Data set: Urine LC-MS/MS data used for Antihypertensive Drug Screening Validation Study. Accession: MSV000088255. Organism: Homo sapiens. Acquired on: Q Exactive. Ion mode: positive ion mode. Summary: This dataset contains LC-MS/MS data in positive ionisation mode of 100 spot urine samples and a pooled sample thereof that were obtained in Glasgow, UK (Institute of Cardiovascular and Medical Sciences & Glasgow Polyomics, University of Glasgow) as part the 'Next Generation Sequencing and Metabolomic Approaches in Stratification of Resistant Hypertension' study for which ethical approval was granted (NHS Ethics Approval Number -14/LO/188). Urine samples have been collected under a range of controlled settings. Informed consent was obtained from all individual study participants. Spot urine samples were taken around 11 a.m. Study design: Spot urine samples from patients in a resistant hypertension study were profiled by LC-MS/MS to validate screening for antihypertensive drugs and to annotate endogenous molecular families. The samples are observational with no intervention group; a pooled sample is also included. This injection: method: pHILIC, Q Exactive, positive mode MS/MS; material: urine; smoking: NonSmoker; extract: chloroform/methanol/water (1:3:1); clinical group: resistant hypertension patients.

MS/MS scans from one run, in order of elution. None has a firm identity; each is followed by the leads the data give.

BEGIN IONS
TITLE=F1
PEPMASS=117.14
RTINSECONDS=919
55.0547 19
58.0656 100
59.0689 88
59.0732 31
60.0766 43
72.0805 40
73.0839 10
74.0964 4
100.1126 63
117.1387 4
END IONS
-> By mass alone: 72.0805 C4H10N+. Formula: undetermined. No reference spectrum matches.

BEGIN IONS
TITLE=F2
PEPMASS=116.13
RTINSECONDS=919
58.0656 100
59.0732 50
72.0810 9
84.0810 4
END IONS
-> By mass alone: 72.0810 C4H10N+, 58.0656 C3H8N+. Formula: undetermined. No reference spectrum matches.

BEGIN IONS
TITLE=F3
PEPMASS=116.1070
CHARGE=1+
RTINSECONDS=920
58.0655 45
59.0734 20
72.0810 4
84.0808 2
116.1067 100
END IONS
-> By mass alone: 72.0810 C4H10N+, 58.0655 C3H8N+. Formula: undetermined. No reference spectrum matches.

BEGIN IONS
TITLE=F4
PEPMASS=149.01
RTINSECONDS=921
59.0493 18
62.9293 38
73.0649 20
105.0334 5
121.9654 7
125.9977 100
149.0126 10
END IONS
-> Formula: undetermined. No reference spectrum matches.

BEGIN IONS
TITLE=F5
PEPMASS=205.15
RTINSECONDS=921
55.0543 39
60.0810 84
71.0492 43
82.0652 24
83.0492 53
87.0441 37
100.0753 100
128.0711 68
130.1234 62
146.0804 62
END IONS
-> By mass alone: 60.0810 C3H10N+. Formula: undetermined. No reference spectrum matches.

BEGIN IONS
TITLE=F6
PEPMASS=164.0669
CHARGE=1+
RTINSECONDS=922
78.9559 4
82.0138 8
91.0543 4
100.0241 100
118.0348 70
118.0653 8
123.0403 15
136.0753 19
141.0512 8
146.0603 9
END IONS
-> Likely magnesium adduct ion: MgC6H10N3O+. A better scan would help confirm this.

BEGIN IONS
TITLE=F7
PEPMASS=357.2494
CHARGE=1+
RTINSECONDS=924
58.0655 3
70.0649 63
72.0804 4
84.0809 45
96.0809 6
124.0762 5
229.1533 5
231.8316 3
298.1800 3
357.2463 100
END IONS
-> By mass alone: 96.0809 C6H10N+, 84.0809 C5H10N+, 72.0804 C4H10N+, 70.0649 C4H8N+. Formula: undetermined. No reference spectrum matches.

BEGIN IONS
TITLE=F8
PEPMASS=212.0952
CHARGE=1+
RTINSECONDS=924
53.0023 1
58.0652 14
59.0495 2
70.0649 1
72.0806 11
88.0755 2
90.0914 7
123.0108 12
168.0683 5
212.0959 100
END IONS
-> By mass alone: 90.0914 C4H12NO+, 88.0755 C4H10NO+, 72.0806 C4H10N+, 59.0495 C3H7O+, 58.0652 C3H8N+. Formula: undetermined. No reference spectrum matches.

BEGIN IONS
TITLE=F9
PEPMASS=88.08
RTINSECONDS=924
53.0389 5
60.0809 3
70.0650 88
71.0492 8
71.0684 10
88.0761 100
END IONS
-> Formula: undetermined. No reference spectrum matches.

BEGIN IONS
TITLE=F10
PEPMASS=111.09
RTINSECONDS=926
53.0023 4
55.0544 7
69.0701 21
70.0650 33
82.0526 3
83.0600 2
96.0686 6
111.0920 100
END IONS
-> By mass alone: 83.0600 C4H7N2+, 70.0650 C4H8N+, 69.0701 C5H9+, 55.0544 C4H7+. Formula: undetermined. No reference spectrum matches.

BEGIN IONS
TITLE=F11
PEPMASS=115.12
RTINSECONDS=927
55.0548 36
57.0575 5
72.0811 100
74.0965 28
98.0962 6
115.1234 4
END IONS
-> Formula: undetermined. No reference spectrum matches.

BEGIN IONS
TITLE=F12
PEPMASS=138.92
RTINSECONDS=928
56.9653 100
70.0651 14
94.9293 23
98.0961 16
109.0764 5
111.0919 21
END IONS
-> Likely inorganic or metal-containing ion.

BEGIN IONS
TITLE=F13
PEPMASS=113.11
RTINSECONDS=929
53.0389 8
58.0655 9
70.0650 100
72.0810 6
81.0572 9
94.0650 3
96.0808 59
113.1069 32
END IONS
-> Formula: undetermined. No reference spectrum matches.

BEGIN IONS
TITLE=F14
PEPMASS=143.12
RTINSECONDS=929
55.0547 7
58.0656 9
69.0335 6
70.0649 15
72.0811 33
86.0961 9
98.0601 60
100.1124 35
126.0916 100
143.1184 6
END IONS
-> By mass alone: 126.0916 C7H12NO+, 100.1124 C6H14N+, 72.0811 C4H10N+, 58.0656 C3H8N+. Formula: undetermined. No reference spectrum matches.

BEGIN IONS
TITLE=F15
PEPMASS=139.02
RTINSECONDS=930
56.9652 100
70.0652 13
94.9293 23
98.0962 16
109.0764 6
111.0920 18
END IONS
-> Likely inorganic or metal-containing ion. A better scan would help confirm this.

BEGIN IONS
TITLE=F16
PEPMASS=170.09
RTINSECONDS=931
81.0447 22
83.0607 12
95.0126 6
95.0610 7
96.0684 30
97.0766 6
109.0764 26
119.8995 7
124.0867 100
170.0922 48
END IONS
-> Formula: undetermined. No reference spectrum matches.

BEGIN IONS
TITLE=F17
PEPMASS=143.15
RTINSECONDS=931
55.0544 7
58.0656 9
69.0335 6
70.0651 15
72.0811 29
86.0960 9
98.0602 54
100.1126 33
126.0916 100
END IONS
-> Formula: undetermined. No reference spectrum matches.

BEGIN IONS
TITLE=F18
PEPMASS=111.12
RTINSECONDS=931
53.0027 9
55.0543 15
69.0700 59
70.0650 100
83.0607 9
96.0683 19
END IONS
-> Formula: undetermined. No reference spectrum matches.

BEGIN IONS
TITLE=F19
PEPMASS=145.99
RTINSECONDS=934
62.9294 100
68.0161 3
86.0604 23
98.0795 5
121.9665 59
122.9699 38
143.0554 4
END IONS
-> Likely inorganic or metal-containing ion.

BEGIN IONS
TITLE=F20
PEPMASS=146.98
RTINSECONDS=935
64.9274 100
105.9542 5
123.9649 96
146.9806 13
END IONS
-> Likely inorganic or metal-containing ion.

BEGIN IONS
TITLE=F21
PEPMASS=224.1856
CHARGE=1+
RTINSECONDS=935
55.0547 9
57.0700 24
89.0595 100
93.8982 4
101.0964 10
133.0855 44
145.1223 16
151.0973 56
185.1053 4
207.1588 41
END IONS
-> By mass alone: 151.0973 C7H11N4+. Formula: undetermined. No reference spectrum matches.

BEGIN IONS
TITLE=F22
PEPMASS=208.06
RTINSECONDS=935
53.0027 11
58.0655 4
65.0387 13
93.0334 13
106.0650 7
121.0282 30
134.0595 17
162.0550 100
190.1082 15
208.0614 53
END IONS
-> By mass alone: 106.0650 C7H8N+, 93.0334 C6H5O+, 65.0387 C5H5+. Formula: undetermined. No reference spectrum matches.

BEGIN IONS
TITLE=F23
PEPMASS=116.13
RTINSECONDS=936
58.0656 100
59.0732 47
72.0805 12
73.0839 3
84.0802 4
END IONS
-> By mass alone: 72.0805 C4H10N+, 58.0656 C3H8N+. Formula: undetermined. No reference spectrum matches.

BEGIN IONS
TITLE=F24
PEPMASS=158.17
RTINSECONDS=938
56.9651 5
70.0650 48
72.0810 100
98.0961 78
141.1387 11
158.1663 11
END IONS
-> Formula: undetermined. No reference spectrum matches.

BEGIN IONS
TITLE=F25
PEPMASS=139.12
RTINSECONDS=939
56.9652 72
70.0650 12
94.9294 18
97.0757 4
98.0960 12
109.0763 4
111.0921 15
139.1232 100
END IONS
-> Formula: undetermined. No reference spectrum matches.

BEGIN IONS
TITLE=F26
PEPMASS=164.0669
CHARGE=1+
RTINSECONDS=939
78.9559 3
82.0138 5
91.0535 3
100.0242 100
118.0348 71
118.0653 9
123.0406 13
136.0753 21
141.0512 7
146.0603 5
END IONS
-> Likely magnesium adduct ion: MgC6H10N3O+. A better scan would help confirm this.

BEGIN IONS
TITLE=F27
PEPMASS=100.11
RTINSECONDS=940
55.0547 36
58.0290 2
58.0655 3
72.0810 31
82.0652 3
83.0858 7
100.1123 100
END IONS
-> Formula: undetermined. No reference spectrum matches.

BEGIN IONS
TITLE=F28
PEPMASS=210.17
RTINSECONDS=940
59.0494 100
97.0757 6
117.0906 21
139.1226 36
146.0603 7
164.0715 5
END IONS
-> By mass alone: 139.1226 C8H15N2+, 97.0757 C5H9N2+. Formula: undetermined. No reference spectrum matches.

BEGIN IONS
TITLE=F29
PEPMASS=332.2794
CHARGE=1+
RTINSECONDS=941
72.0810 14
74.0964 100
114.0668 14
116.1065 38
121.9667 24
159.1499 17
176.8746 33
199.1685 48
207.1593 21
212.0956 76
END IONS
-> By mass alone: 116.1065 C6H14NO+, 74.0964 C4H12N+, 72.0810 C4H10N+. Formula: undetermined. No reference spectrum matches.

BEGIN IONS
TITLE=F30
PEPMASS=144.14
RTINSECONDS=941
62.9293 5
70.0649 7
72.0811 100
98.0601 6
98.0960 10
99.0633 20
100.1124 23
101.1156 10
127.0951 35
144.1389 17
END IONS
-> By mass alone: 100.1124 C6H14N+, 72.0811 C4H10N+, 70.0649 C4H8N+. Formula: undetermined. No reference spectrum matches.

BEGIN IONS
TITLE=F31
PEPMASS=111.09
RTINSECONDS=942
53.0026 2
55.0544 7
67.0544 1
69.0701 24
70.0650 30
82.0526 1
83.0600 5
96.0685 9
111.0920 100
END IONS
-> By mass alone: 83.0600 C4H7N2+, 70.0650 C4H8N+, 69.0701 C5H9+, 55.0544 C4H7+. Formula: undetermined. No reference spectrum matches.

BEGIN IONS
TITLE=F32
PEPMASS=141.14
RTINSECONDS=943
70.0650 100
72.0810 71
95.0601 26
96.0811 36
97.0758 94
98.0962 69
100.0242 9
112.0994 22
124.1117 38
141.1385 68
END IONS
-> By mass alone: 124.1117 C8H14N+, 98.0962 C6H12N+, 97.0758 C5H9N2+, 72.0810 C4H10N+, 70.0650 C4H8N+. Formula: undetermined. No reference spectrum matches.

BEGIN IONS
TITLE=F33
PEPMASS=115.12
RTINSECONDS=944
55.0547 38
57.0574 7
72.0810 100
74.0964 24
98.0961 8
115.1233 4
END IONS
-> Formula: undetermined. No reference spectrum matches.

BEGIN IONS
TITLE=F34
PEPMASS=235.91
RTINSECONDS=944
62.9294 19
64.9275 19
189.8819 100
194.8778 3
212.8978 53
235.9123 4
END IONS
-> Likely inorganic or metal-containing ion.
